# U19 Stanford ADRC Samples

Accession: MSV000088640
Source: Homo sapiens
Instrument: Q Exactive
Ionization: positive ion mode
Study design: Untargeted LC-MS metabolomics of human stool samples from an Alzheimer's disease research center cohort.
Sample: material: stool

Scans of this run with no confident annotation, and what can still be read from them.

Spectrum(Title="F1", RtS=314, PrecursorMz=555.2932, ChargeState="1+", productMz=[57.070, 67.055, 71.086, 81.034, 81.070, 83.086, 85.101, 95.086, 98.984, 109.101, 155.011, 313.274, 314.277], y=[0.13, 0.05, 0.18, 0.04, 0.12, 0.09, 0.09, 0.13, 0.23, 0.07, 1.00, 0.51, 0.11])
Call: A weak lead: LPI 16:0, C25H49O12P, [M+H-H2O]+.
Assigned peaks: 57.070 C4H9+ | 67.055 C5H7+ | 71.086 C5H11+ | 81.034 C5H5O+ | 81.070 C6H9+ | 83.086 C6H11+ | 85.101 C6H13+ | 95.086 C7H11+ | 98.984 H4O4P+ | 109.101 C8H13+ | 155.011 C3H8O5P+ | 313.274 C19H37O3+

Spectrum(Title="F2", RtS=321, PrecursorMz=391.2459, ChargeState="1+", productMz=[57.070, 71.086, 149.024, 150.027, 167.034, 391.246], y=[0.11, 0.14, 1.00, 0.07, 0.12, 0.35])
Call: Best ion formula, uncertain: C21H36NaO5+. This ion alone may not settle the call.
Assigned peaks: 57.070 C4H9+ | 71.086 C5H11+ | 149.024 C8H5O3+ | 167.034 C8H7O4+ | 391.246 precursor

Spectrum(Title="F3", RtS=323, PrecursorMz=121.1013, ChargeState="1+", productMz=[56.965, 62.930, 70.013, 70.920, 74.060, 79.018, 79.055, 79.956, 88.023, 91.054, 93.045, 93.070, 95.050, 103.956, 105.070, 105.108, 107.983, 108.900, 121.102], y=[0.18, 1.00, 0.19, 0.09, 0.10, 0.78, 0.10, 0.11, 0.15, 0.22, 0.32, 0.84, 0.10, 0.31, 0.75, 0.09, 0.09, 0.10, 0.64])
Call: The ion is C9H13+. Possibly formed in the source.

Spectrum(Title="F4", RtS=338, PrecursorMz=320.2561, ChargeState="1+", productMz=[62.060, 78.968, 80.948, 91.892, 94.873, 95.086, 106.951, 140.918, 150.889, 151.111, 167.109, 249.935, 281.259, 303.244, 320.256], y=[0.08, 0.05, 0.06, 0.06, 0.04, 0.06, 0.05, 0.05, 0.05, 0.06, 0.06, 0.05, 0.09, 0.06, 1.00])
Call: The ion is C18H35NNaO2+. This ion alone may not settle the call.

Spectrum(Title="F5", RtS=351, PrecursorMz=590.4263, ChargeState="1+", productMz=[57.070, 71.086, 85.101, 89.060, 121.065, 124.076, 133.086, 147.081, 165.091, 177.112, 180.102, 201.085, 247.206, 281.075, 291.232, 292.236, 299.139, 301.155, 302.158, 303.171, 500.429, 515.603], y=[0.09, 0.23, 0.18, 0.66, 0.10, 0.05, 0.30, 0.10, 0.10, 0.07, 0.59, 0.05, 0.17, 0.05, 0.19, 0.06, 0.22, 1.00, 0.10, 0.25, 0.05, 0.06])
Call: The ion is C31H60NO9+.
Assigned peaks: 57.070 C4H9+ | 71.086 C5H11+ | 85.101 C6H13+ | 121.065 C8H9O+ | 147.081 C10H11O+ | 165.091 C10H13O2+ | 180.102 C10H14NO2+ | 247.206 C17H27O+ | 291.232 C19H31O2+

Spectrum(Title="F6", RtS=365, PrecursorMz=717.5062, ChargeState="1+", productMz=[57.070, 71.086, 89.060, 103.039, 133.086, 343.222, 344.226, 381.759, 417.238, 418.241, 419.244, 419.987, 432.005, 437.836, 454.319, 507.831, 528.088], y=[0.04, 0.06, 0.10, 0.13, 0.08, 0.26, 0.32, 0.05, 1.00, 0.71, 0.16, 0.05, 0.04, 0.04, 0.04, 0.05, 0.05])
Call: Low-mass fragments fit 133.086 C6H13O3+, 103.039 C4H7O3+, 89.060 C4H9O2+, 71.086 C5H11+.

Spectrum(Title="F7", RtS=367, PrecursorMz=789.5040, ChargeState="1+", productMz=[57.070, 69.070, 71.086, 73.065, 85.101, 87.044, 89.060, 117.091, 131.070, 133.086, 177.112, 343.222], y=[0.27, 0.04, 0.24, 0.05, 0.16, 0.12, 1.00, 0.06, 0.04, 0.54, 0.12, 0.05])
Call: Low-mass fragments fit 133.086 C6H13O3+, 117.091 C6H13O2+, 89.060 C4H9O2+, 87.044 C4H7O2+, 85.101 C6H13+, 73.065 C4H9O+, 71.086 C5H11+, 57.070 C4H9+. Possible markers: 133.086 (polyethylene glycol unit), 89.060 (polyethylene glycol unit).

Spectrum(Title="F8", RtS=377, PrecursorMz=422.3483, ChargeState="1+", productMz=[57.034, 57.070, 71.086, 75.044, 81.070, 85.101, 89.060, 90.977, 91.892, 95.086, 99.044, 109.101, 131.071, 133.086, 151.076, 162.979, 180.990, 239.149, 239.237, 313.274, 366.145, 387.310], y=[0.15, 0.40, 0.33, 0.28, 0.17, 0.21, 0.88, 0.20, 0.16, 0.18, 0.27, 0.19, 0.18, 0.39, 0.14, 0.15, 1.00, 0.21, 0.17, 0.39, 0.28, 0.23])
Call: Losses from the precursor: H2O + NH3 to 387.310. Low-mass fragments fit 133.086 C6H13O3+, 131.071 C6H11O3+, 109.101 C8H13+, 99.044 C5H7O2+, 95.086 C7H11+, 89.060 C4H9O2+, 85.101 C6H13+, 81.070 C6H9+, 75.044 C3H7O2+, 71.086 C5H11+, 57.070 C4H9+, 57.034 C3H5O+. Possible markers: 133.086 (polyethylene glycol unit), 89.060 (polyethylene glycol unit).

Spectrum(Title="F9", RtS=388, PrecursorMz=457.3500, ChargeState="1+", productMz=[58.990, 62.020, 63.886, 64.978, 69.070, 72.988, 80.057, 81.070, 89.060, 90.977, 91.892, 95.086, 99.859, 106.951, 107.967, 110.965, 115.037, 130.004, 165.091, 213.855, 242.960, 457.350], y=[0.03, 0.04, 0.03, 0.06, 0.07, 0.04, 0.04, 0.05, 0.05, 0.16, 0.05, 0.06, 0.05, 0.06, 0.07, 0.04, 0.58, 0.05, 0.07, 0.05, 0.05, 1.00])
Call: Best ion formula, uncertain: C24H50NaO6+. This ion alone may not settle the call.
Assigned peaks: 69.070 C5H9+ | 81.070 C6H9+ | 95.086 C7H11+ | 115.037 C3H8NaO3+ | 165.091 C10H13O2+ | 457.350 precursor

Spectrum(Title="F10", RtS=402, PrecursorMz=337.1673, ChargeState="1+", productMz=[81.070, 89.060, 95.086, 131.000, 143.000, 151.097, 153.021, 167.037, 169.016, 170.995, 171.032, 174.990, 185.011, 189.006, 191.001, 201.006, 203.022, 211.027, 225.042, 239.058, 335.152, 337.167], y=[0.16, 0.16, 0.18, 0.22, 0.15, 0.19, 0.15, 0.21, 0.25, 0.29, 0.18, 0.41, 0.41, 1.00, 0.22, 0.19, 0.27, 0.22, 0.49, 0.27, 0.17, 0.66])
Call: Reads as metal adduct ion.

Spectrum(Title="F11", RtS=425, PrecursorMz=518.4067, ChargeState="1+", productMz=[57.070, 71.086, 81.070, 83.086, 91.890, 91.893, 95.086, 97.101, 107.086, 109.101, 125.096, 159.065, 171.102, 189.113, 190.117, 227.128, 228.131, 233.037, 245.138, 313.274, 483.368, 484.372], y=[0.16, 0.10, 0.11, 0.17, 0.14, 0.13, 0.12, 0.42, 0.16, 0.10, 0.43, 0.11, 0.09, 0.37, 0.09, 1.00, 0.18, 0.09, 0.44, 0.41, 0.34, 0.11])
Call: Best ion formula, uncertain: C28H56NO7+.
Assigned peaks: 57.070 C4H9+ | 71.086 C5H11+ | 81.070 C6H9+ | 83.086 C6H11+ | 95.086 C7H11+ | 97.101 C7H13+ | 107.086 C8H11+ | 109.101 C8H13+ | 125.096 C8H13O+ | 159.065 C7H11O4+ | 171.102 C9H15O3+ | 189.113 C9H17O4+ | 227.128 C12H19O4+ | 245.138 C12H21O5+ | 313.274 C19H37O3+ | 483.368 C28H51O6+
